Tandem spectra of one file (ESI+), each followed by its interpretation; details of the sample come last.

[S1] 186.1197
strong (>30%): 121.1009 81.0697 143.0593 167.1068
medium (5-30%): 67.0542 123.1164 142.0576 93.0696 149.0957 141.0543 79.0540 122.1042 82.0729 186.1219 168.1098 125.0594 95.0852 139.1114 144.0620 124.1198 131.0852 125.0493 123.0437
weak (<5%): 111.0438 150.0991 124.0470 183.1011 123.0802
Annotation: C10H17O3+; most likely C10H16O3 as [M+H]+. No structure assigned. The selected precursor is its M+1 isotope peak. (p = 0.87). tR 4.9 min.

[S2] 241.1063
strong (>30%): 153.0906 [C9H13O2+ (C3H4O3 lost)] 181.0854 [C10H13O3+ (C2H4O2 lost)]
medium (5-30%): 111.0438 [C6H7O2+] 163.0748 [C10H11O2+ (C2H6O3 lost)] 199.0956 [C10H15O4+ (C2H2O lost)] 139.0386 [C7H7O3+] 135.0801 [C9H11O+] 157.0491 [C7H9O4+ (C5H8O lost)] 107.0853 [C8H11+] 199.1148 154.0939
weak (<5%): 83.0853 [C6H11+] 95.0489 241.1049 [precursor]
Annotation: C12H17O5+; most likely C12H16O5 as [M+H]+. No structure assigned. (p = 0.90). tR 5.0 min.

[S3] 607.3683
strong (>30%): 86.0962 [C5H12N+] 607.3690 [precursor] 335.1956 [C18H27N2O4+] 182.1536 [C11H20NO+]
medium (5-30%): 154.0495 [C7H8NO3+] 494.2849 [C25H40N3O7+] 210.1484 [C12H20NO2+] 200.1642 [C11H22NO2+] 97.0646 [C6H9O+] 336.1989
weak (<5%): 363.1905 [C19H27N2O5+] 225.1593 [C12H21N2O2+] 245.1853 [C12H25N2O3+] 132.1016 295.2373 87.0995 126.0912
Annotation: C31H51N4O8+; most likely C31H50N4O8 as [M+H]+. No structure assigned. (p = 0.77). tR 4.8 min.

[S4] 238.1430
strong (>30%): 198.1120 [C10H16NO3+ (C3H4 lost)] 238.1431 [precursor] 178.1221 [C11H16NO+ (C2H4O2 lost)] 197.0804
medium (5-30%): 137.0594 [C8H9O2+] 153.0906 [C9H13O2+ (C4H7NO lost)] 109.0645 [C7H9O+] 81.0697 [C6H9+] 179.1257 181.0854 [C10H13O3+ (C3H7N lost)]
weak (<5%): 125.0230 [C6H5O3+] 142.0496 219.1738 109.1009 95.0852 201.1632 180.1012 125.0594 137.0956 139.0386
Annotation: Ion formula probably C13H20NO3+. (p = 0.62). tR 4.9 min.

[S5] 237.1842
strong (>30%): 178.1222 237.1843 [precursor] 201.1633 [C15H21+ (2 H2O lost)] 219.1738 [C15H23O+ (H2O lost)] 197.0804 191.1790 [C14H23+ (CH2O2 lost)] 161.1321 [C12H17+ (C3H8O2 lost)]
medium (5-30%): 109.1009 [C8H13+] 159.1164 [C12H15+ (C3H10O2 lost)] 107.0853 [C8H11+] 95.0853 [C7H11+] 121.1009 81.0697 [C6H9+] 145.1008 135.1165 [C10H15+] 151.1114 [C10H15O+ (C5H10O lost)] 69.0698 [C5H9+] 163.1113 [C11H15O+ (C4H10O lost)] 133.1009 [C10H13+] 105.0696 [C8H9+] 137.0594 [C8H9O2+] 93.0697 [C7H9+] 119.0852 [C9H11+] 109.0646 [C7H9O+] 83.0489 [C5H7O+] 147.1165 [C11H15+ (C4H10O2 lost)] 202.1667 220.1771 149.1321 [C11H17+ (C4H8O2 lost)] 97.0646 [C6H9O+] 153.0905 [C9H13O2+ (C6H12 lost)] 175.1477 [C13H19+ (C2H6O2 lost)] 177.1271 [C12H17O+ (C3H8O lost)] 71.0490 [C4H7O+] 177.1632 [C13H21+ (C2H4O2 lost)] 123.1165 [C9H15+]
Annotation: C15H25O2+; most likely C15H24O2 as [M+H]+. No structure assigned. (p = 0.94). tR 4.9 min.
Possible structures for C15H24O2 [M+H]+ (probability): Epilubimin, C=C(C)C1CCC2(C1)C(C)CC(O)CC2C=O (14%); CC(C)=CCCC(C)C12CCC3(C)OC3C1O2 (4%); CC(C)=CCCC(C)C12C=CC(C)(CC1)OO2 (3%); something else (79%)

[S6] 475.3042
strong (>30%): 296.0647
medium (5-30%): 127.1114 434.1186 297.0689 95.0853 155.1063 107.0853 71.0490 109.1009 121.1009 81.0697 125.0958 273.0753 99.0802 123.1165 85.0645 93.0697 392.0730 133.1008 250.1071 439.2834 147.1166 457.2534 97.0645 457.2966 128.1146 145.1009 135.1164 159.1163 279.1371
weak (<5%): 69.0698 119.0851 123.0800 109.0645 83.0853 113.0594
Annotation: Ion formula probably C28H43O6+. Much of the strong signal is not assigned to this ion. tR 4.9 min.

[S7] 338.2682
strong (>30%): 240.9661 320.2574 [C20H34NO2+ (H2O lost)] 238.1795 [C14H24NO2+] 62.0601 [C2H8NO+] 226.9505
medium (5-30%): 338.2676 [precursor] 212.9712 109.0281 [C6H5O2+] 281.9927 240.1950 [C14H26NO2+ (C6H10O lost)] 95.0853 [C7H11+] 258.9767 81.0697 [C6H9+] 222.1846 [C14H24NO+] 99.0802 [C6H11O+] 71.0854 [C5H11+] 121.1009 93.0696 [C7H9+] 321.2661 [C20H35NO2+•] 109.1009 [C8H13+] 230.9819 107.0852 [C8H11+] 67.0541 [C5H7+] 235.9871 161.1320 [C12H17+] 135.1164 [C10H15+] 239.1825 137.0231 [C7H5O3+] 119.0853 [C9H11+] 277.2155 [C18H29O2+ (C2H7NO lost)] 133.1008 [C10H13+] 241.9688 167.1062 [C10H15O2+] 69.0698 [C5H9+] 259.2049 [C18H27O+ (C2H9NO2 lost)] 175.1478 [C13H19+]
Annotation: Composition C20H36NO3+; not identified further. (p = 1.00). tR 5.0 min.

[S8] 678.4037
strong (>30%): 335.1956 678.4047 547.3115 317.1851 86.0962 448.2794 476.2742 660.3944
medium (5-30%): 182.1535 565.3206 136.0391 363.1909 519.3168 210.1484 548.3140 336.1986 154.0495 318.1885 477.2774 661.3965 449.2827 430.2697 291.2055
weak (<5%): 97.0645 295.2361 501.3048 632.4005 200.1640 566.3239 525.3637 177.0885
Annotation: Losses from the precursor: H2O to 660.3944. By mass alone: 154.0495 C7H8NO3+, 86.0962 C5H12N+. Often a marker: 86.0962 (leucine or isoleucine immonium); isomers are possible. tR 5.0 min.

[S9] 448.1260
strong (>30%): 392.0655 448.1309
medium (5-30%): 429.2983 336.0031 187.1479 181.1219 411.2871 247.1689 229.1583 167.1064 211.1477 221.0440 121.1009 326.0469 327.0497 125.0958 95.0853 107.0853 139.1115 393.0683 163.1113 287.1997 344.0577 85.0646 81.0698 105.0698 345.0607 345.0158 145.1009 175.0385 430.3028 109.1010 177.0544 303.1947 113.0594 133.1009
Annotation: By mass alone: 167.1064 C10H15O2+, 163.1113 C11H15O+, 145.1009 C11H13+, 139.1115 C9H15O+, 133.1009 C10H13+, 125.0958 C8H13O+, 113.0594 C6H9O2+, 109.1010 C8H13+, 107.0853 C8H11+, 105.0698 C8H9+, 95.0853 C7H11+, 85.0646 C5H9O+, 81.0698 C6H9+. Formula candidates: C18H28NO8P2+ (85% of fragment height). tR 4.9 min.

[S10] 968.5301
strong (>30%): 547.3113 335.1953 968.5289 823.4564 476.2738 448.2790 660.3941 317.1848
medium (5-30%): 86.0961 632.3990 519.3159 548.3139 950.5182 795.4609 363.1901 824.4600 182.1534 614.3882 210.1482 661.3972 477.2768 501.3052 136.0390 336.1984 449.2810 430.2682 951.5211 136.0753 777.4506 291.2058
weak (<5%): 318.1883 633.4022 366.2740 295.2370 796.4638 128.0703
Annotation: Losses from the precursor: H2O to 950.5182. By mass alone: 136.0753 C8H10NO+, 86.0961 C5H12N+. Often a marker: 86.0961 (leucine or isoleucine immonium); isomers are possible. tR 5.0 min.

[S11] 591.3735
strong (>30%): 591.3736 [precursor] 86.0962 [C5H12N+] 319.2007 [C18H27N2O3+]
medium (5-30%): 138.0547 [C7H8NO2+] 182.1536 [C11H20NO+] 478.2900 [C25H40N3O6+] 210.1484 [C12H20NO2+] 200.1642 [C11H22NO2+] 320.2039 97.0646 [C6H9O+]
weak (<5%): 347.1956 [C19H27N2O4+] 245.1856 [C12H25N2O3+] 132.1017 [C6H14NO2+] 225.1591 295.2371 154.1589
Annotation: C31H51N4O7+; most likely C31H50N4O7 as [M+H]+. No structure assigned. (p = 0.76). tR 4.9 min.

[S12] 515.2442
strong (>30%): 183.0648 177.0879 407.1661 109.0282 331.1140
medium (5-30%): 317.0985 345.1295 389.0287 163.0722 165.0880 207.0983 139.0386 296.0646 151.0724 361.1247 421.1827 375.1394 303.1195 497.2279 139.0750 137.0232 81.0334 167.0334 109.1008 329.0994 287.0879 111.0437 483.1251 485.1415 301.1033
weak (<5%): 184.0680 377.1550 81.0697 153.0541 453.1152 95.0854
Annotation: By mass alone: 139.0386 C7H7O3+, 111.0437 C6H7O2+, 109.1008 C8H13+, 109.0282 C6H5O2+, 81.0334 C5H5O+. tR 4.9 min.

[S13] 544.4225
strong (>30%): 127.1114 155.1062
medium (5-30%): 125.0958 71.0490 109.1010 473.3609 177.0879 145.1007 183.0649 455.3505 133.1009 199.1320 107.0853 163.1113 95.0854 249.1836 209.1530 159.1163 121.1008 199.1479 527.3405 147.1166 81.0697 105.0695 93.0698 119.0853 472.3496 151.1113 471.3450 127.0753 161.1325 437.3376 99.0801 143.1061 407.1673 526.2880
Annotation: By mass alone: 163.1113 C11H15O+, 161.1325 C12H17+, 159.1163 C12H15+, 155.1062 C9H15O2+, 151.1113 C10H15O+, 147.1166 C11H15+, 145.1007 C11H13+, 143.1061 C8H15O2+, 133.1009 C10H13+, 127.1114 C8H15O+, 127.0753 C7H11O2+, 125.0958 C8H13O+, 119.0853 C9H11+, 109.1010 C8H13+, 107.0853 C8H11+, 105.0695 C8H9+, 99.0801 C6H11O+, 95.0854 C7H11+, 93.0698 C7H9+, 81.0697 C6H9+, 71.0490 C4H7O+. tR 5.0 min.

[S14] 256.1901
strong (>30%): 238.1795 [C14H24NO2+ (H2O lost)] 62.0601 [C2H8NO+]
medium (5-30%): 81.0697 [C6H9+] 239.1631 [C14H23O3+ (NH3 lost)] 195.1375 [C12H19O2+ (C2H7NO lost)] 256.1907 [precursor] 67.0542 [C5H7+] 93.0696 [C7H9+] 149.1322 [C11H17+] 239.1834
weak (<5%): 107.0852 [C8H11+] 95.0853 [C7H11+] 121.1009 135.1164 [C10H15+] 109.1009 159.1166 133.1008 69.0697 83.0854 97.0646
Annotation: Tentatively the lipid NAE 12:2;O (C14H25NO3, [M+H]+). (p = 0.54). tR 5.0 min.

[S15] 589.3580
strong (>30%): 589.3578 [precursor] 86.0962 [C5H12N+]
medium (5-30%): 182.1535 [C11H20NO+] 223.1435 [C12H19N2O2+] 561.3627 [C30H49N4O6+ (CO lost)] 317.1849 [C18H25N2O3+] 329.0983 335.1954 [C18H27N2O4+] 517.3737 [C29H49N4O4+ (C2O3 lost)] 97.0646 [C6H9O+] 210.1483 [C12H20NO2+] 291.2059 [C17H27N2O2+] 177.0878 476.2745 [C25H38N3O6+] 109.0281 [C6H5O2+]
weak (<5%): 319.2006 [C18H27N2O3+] 545.3687 [C30H49N4O5+ (CO2 lost)] 448.2794 [C24H38N3O5+] 92.0492 [C6H6N+] 163.0723 289.1903 [C17H25N2O2+] 154.0494 [C7H8NO3+] 343.1137 110.0597 [C6H8NO+] 373.1242 177.1382 [C11H17N2+] 178.1222 [C11H16NO+] 136.0390 [C7H6NO2+] 225.1595 [C12H21N2O2+] 154.1587 [C10H20N+] 405.1501 200.1641 [C11H22NO2+] 336.2299 432.2834 [C24H38N3O4+] 199.1800 495.1230
Annotation: C31H49N4O7+; most likely C31H48N4O7 as [M+H]+. No structure assigned. (p = 0.75). tR 5.1 min.

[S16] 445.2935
strong (>30%): 445.2935 [precursor] 427.2826 [C27H39O4+ (H2O lost)] 409.2725 [C27H37O3+ (2 H2O lost)] 285.1842 [C19H25O2+] 369.2411 [C24H33O3+ (C3H8O2 lost)]
medium (5-30%): 267.1737 [C19H23O+] 113.0569 85.0624 297.2203 [C21H29O+] 97.0622 109.0620 391.2617 [C27H35O2+ (3 H2O lost)] 428.2862 85.0682 303.1947 [C19H27O3+] 171.1135 95.0465 351.2303 [C24H31O2+ (C3H10O3 lost)] 315.2321 [C21H31O2+] 410.2772 123.0774 249.1628 97.0693 313.2145 [C21H29O2+] 286.1878 67.0523 113.0656 173.1290 125.0932 426.2702 143.0825 295.2050 [C21H27O+]
weak (<5%): 121.0618 159.1136 370.2444 145.0980
Annotation: C27H41O5+; most likely C27H40O5 as [M+H]+. No structure assigned. (p = 0.86). tR 4.9 min.

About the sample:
Organism: Alternaria
MS platform: Q Exactive
Preparation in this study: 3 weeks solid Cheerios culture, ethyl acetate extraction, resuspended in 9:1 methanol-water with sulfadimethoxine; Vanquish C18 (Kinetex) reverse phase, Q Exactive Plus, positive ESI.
Material: fungal culture extract
Method: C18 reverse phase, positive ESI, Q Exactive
Time: 3 weeks
Extract: ethyl acetate
Project: Chemical and Genetic Fungal Diversity
